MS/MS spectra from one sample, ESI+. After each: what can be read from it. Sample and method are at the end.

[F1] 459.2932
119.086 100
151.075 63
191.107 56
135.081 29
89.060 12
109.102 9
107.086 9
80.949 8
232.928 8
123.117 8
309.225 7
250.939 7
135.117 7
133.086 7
By mass alone: 135.117 C10H15+, 135.081 C9H11O+, 133.086 C6H13O3+, 119.086 C9H11+, 109.102 C8H13+, 107.086 C8H11+, 89.060 C4H9O2+. Tentative formulas, best first: C24H43O8+ (score 0.11, explains 82%). Elutes at 134 s.

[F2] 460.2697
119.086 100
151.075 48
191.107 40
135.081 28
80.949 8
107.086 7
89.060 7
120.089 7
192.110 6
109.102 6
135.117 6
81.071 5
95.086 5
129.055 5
Tentative formulas, best first: C26H38NO6+ (score 0.66, explains 78%). If C26H38NO6+: fragments: 191.107 C12H15O2+, 151.075 C9H11O2+, 135.117 C10H15+, 135.081 C9H11O+, 129.055 C6H9O3+, 119.086 C9H11+, 109.102 C8H13+, 107.086 C8H11+, 95.086 C7H11+, 81.071 C6H9+. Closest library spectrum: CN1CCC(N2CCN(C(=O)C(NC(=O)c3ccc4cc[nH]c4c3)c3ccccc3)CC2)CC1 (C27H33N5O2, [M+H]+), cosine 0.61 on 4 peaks; too weak to name it. Elutes at 135 s.

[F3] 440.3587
89.060 100 C4H9O2+
133.086 68 C6H13O3+
85.102 16 C6H13+
177.112 12 C8H17O4+
71.086 12 C5H11+
57.071 7 C4H9+
107.071 7 C4H11O3+
283.175 5 C12H27O7+
134.089 4
80.949 3
90.064 3
[M+NH4]+ of C22H46O7; a weak lead is CCCCCCCCCCOCCOCCOCCOCCOCCOCCO or something close to it. Confidence 0.62. Elutes at 135 s.
Possible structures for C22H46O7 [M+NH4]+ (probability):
CCCCCCCCCCOCCOCCOCCOCCOCCOCCO 0.62
CC(C)CCCCCCCOCCOCCOCCOCCOCCOCCO 0.06
not listed 0.32

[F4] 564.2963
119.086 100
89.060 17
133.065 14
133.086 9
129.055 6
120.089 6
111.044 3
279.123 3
Tentative formulas, best first: C33H42NO7+ (score 0.52, explains 87%). If C33H42NO7+: main product ions: 133.065 C9H9O+, 129.055 C6H9O3+, 119.086 C9H11+. Elutes at 135 s.

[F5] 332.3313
332.331 100 C23H42N+ (precursor)
91.055 35 C7H7+
240.269 35 C16H34N+
58.066 7 C3H8N+
219.042 7
241.272 5
80.948 4
98.985 4
275.104 3
149.096 2
72.081 2 C4H10N+
57.071 2 C4H9+
98.105 2
302.886 2
[M]+ of C23H42N; a weak lead is Benzyl-dimethyl-tetradecylammonium, CCCCCCCCCCCCCC[N+](C)(C)Cc1ccccc1 or something close to it. This scan alone may not settle the call. Confidence 0.54. Elutes at 136 s.
Possible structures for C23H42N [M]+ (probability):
Benzyl-dimethyl-tetradecylammonium, CCCCCCCCCCCCCC[N+](C)(C)Cc1ccccc1 0.54
not listed 0.46

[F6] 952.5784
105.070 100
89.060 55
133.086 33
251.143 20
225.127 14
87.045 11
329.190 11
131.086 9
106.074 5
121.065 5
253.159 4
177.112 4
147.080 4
By mass alone: 133.086 C6H13O3+, 131.086 C10H11+, 121.065 C8H9O+, 105.070 C8H9+, 89.060 C4H9O2+, 87.045 C4H7O2+. Often a marker: 133.086 (polyethylene glycol unit), 89.060 (polyethylene glycol unit); isomers are possible. Elutes at 137 s.

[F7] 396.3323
89.060 100 C4H9O2+
133.086 77 C6H13O3+
85.102 17 C6H13+
239.149 14 C10H23O6+
71.086 14 C5H11+
177.112 9 C8H17O4+
57.071 8 C4H9+
151.096 7 C6H15O4+
107.071 6 C4H11O3+
195.123 5 C8H19O5+
119.086 5 C9H11+
328.864 4
130.087 3
90.064 3
[M+NH4]+ of C20H42O6; a weak lead is 2-[2-[2-[2-(2-decoxyethoxy)ethoxy]ethoxy]ethoxy]ethanol, CCCCCCCCCCOCCOCCOCCOCCOCCO or something close to it. Confidence 0.51. Elutes at 138 s.
Possible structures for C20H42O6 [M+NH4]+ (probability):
2-[2-[2-[2-(2-decoxyethoxy)ethoxy]ethoxy]ethoxy]ethanol, CCCCCCCCCCOCCOCCOCCOCCOCCO 0.51
CCCCC(C)CCCCOCCOCCOCCOCCOCCO 0.06
CCCCCCC(C)CCOCCOCCOCCOCCOCCO 0.05
CC(C)CCCCCCCOCCOCCOCCOCCOCCO 0.04
CCCCCC(C)CCCOCCOCCOCCOCCOCCO 0.04
not listed 0.30

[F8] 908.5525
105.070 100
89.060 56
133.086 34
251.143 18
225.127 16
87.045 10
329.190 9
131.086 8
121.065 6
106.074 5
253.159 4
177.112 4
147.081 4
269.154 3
By mass alone: 133.086 C6H13O3+, 131.086 C10H11+, 121.065 C8H9O+, 105.070 C8H9+, 89.060 C4H9O2+, 87.045 C4H7O2+. Often a marker: 133.086 (polyethylene glycol unit), 89.060 (polyethylene glycol unit); isomers are possible. Elutes at 138 s.

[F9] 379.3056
89.060 100 C4H9O2+
133.086 49 C6H13O3+
85.102 16 C6H13+
71.086 14 C5H11+
328.863 11
57.071 10 C4H9+
107.071 6 C4H11O3+
177.113 4 C8H17O4+
72.081 4
195.123 4
90.064 3
[M+H]+ of C20H42O6; a weak lead is 2-[2-[2-[2-(2-decoxyethoxy)ethoxy]ethoxy]ethoxy]ethanol, CCCCCCCCCCOCCOCCOCCOCCOCCO or something close to it. Class: Organooxygen compounds. Confidence 0.61. Elutes at 139 s.
Possible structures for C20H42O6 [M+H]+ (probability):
2-[2-[2-[2-(2-decoxyethoxy)ethoxy]ethoxy]ethoxy]ethanol, CCCCCCCCCCOCCOCCOCCOCCOCCO 0.61
CCCCCCC(C)CCOCCOCCOCCOCCOCCO 0.03
not listed 0.36

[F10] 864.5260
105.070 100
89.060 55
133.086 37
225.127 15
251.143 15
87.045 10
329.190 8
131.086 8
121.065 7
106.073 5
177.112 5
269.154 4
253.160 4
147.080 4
By mass alone: 133.086 C6H13O3+, 131.086 C10H11+, 121.065 C8H9O+, 105.070 C8H9+, 89.060 C4H9O2+, 87.045 C4H7O2+. Often a marker: 133.086 (polyethylene glycol unit), 89.060 (polyethylene glycol unit); isomers are possible. Elutes at 140 s.

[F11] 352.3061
90.977 100
89.060 83
133.086 54
195.123 37 C8H19O5+
85.102 17 C6H13+
107.967 16
107.071 16 C4H11O3+
81.071 16 C6H9+
71.086 15 C5H11+
95.086 15 C7H11+
109.102 12 C8H13+
151.097 12 C6H15O4+
123.117 11
266.892 11
Likely formula C18H38O5 ([M+NH4]+, ion C18H42NO5+). Confidence 0.94. Elutes at 140 s.
Possible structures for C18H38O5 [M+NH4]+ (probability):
2-[2-[2-(2-decoxyethoxy)ethoxy]ethoxy]ethanol, CCCCCCCCCCOCCOCCOCCOCCO 0.32
2-[2-[2-(2-decan-2-yloxyethoxy)ethoxy]ethoxy]ethanol, CCCCCCCCC(C)OCCOCCOCCOCCO 0.18
not listed 0.50

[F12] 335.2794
89.060 100
90.977 60
133.086 43
85.102 18 C6H13+
71.086 18 C5H11+
107.071 12 C4H11O3+
57.071 12 C4H9+
195.123 12 C8H19O5+
151.096 10 C6H15O4+
95.086 7 C7H11+
123.117 7
81.070 7 C6H9+
330.857 6
109.101 6 C8H13+
[M+H]+ of C18H38O5; a weak lead is 2-[2-[2-(2-decoxyethoxy)ethoxy]ethoxy]ethanol, CCCCCCCCCCOCCOCCOCCOCCO or something close to it. Confidence 0.64. Elutes at 141 s.
Possible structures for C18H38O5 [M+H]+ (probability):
2-[2-[2-(2-decoxyethoxy)ethoxy]ethoxy]ethanol, CCCCCCCCCCOCCOCCOCCOCCO 0.64
not listed 0.36

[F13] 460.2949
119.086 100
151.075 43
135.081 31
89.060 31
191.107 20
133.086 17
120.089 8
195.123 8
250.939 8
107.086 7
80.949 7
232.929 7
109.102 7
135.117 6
By mass alone: 135.117 C10H15+, 135.081 C9H11O+, 133.086 C6H13O3+, 119.086 C9H11+, 109.102 C8H13+, 107.086 C8H11+, 89.060 C4H9O2+. Often a marker: 133.086 (polyethylene glycol unit), 89.060 (polyethylene glycol unit); isomers are possible. Elutes at 142 s.

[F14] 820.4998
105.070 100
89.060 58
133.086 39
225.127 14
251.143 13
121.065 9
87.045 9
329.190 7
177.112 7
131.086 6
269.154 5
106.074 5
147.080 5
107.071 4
By mass alone: 133.086 C6H13O3+, 131.086 C10H11+, 121.065 C8H9O+, 105.070 C8H9+, 89.060 C4H9O2+, 87.045 C4H7O2+. Often a marker: 133.086 (polyethylene glycol unit), 89.060 (polyethylene glycol unit); isomers are possible. Elutes at 142 s.

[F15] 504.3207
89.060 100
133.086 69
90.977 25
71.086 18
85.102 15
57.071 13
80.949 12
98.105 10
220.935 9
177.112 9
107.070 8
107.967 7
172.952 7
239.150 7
By mass alone: 133.086 C6H13O3+, 107.070 C4H11O3+, 89.060 C4H9O2+, 85.102 C6H13+, 71.086 C5H11+. Often a marker: 133.086 (polyethylene glycol unit), 89.060 (polyethylene glycol unit); isomers are possible. Elutes at 143 s.

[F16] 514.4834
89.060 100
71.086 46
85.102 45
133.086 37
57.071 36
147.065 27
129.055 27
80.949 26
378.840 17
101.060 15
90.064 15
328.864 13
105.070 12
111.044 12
By mass alone: 133.086 C6H13O3+, 129.055 C6H9O3+, 111.044 C6H7O2+, 105.070 C8H9+, 101.060 C5H9O2+, 89.060 C4H9O2+, 85.102 C6H13+, 71.086 C5H11+. Often a marker: 133.086 (polyethylene glycol unit), 89.060 (polyethylene glycol unit); isomers are possible. Elutes at 144 s.

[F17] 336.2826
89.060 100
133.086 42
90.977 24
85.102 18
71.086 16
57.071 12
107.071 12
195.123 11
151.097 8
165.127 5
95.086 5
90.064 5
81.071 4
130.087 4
[M+H]+ of C18H38O5; a weak lead is 2-[2-[2-(2-decoxyethoxy)ethoxy]ethoxy]ethanol, CCCCCCCCCCOCCOCCOCCOCCO or something close to it. What was isolated is the M+1 isotope of that ion. Confidence 0.60. Elutes at 144 s.

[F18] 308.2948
72.045 100 C3H6NO+
256.905 93
308.296 93 C20H38NO+ (precursor)
274.916 86
95.086 43 C7H11+
266.893 42
89.060 39
114.092 34 C6H12NO+
81.070 33 C6H9+
109.102 32 C8H13+
164.932 31
80.948 30
128.107 30 C7H14NO+
142.123 28 C8H16NO+
Ion formula probably C20H38NO+. Confidence 0.69. Elutes at 144 s.

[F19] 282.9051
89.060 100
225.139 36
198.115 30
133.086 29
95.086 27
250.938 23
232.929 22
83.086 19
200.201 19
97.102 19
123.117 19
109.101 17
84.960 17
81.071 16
By mass alone: 81.071 C6H9+. Elutes at 145 s.

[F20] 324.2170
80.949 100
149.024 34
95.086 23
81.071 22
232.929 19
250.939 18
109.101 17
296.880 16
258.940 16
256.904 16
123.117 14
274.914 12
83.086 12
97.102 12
Ion formula probably C18H30NO4+. Elutes at 145 s.

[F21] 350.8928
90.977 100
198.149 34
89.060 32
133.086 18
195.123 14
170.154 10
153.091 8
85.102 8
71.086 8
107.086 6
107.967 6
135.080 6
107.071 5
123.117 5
By mass alone: 133.086 C6H13O3+, 107.086 C8H11+, 107.071 C4H11O3+, 89.060 C4H9O2+, 85.102 C6H13+, 71.086 C5H11+. Often a marker: 133.086 (polyethylene glycol unit), 89.060 (polyethylene glycol unit); isomers are possible. Elutes at 146 s.

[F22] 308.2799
256.905 100
89.060 96
274.916 88
151.097 48 C6H15O4+
72.045 35
266.893 32
80.949 30
95.086 28 C7H11+
109.101 26 C8H13+
90.977 25
280.904 23
85.102 22 C6H13+
59.050 20 C3H7O+
128.107 20
Ion formula probably C16H38NO4+. This ion alone may not settle the call. Confidence 0.62. Elutes at 146 s.

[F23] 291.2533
89.060 100
258.938 27
85.102 22 C6H13+
151.097 19 C6H15O4+
71.086 18 C5H11+
90.977 17
57.071 15 C4H9+
133.086 14
107.071 11 C4H11O3+
240.927 10
159.027 10
242.247 8
250.915 8
69.046 8
[M+H]+ of C16H34O4; a weak lead is 2-[2-(2-decoxyethoxy)ethoxy]ethanol, CCCCCCCCCCOCCOCCOCCO or something close to it. Class: Organooxygen compounds. Confidence 0.68. Elutes at 147 s.
Possible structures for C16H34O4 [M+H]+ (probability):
2-[2-(2-decoxyethoxy)ethoxy]ethanol, CCCCCCCCCCOCCOCCOCCO 0.68
not listed 0.32

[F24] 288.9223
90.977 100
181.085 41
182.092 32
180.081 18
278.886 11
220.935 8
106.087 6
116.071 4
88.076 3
Likely inorganic or metal-containing ion. This scan alone may not settle the call. Confidence 0.78. Elutes at 147 s.

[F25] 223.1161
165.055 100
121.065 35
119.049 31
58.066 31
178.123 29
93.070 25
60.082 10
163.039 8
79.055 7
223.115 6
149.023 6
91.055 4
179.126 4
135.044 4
Ion formula probably C12H16NO3+. What was isolated is the M+1 isotope of that ion. Confidence 0.76. Elutes at 148 s.

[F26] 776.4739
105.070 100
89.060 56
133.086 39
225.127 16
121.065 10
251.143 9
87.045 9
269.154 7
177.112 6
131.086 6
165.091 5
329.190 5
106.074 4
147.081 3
By mass alone: 133.086 C6H13O3+, 131.086 C10H11+, 121.065 C8H9O+, 105.070 C8H9+, 89.060 C4H9O2+, 87.045 C4H7O2+. Often a marker: 133.086 (polyethylene glycol unit), 89.060 (polyethylene glycol unit); isomers are possible. Elutes at 148 s.

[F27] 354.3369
354.337 100 C22H44NO2+ (precursor)
91.058 24
191.107 23
177.128 21 C12H17O+
90.977 15
97.102 14 C7H13+
274.900 13
81.070 13 C6H9+
95.086 13 C7H11+
83.086 12 C6H11+
285.010 10
234.961 10
141.128 10 C9H17O+
71.086 10 C5H11+
Ion formula probably C22H44NO2+. This spectrum alone may not be enough to confirm it. Confidence 0.58. Elutes at 149 s.

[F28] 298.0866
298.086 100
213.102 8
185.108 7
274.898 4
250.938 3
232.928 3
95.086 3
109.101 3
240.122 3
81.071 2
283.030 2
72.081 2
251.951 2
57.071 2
By mass alone: 109.101 C8H13+, 95.086 C7H11+, 81.071 C6H9+, 72.081 C4H10N+, 57.071 C4H9+. Elutes at 150 s.

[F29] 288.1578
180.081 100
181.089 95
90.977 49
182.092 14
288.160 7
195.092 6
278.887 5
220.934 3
Likely formula C20H18N2 ([M+H]+, ion C20H19N2+). What was isolated is the M+1 isotope of that ion. Confidence 0.76. Elutes at 150 s.

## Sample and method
Species: Mus musculus
Mass spectrometer: Q Exactive Plus
Study design: Neuro-2a cells were exposed to the neonicotinoids imidacloprid and acetamiprid at two doses, alongside untreated controls. Non-targeted lipidomics and metabolomics were used to assess changes in cellular profiles.
Run details: strain: Neuro-2a; material: cells; dose: 0; treatment: untreated control
Dataset: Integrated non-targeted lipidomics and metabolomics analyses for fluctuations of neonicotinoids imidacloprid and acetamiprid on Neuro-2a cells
Keywords: imidacloprid, acetamiprid, Neuro-2a cells, lipidomics, metabolomics
Accession: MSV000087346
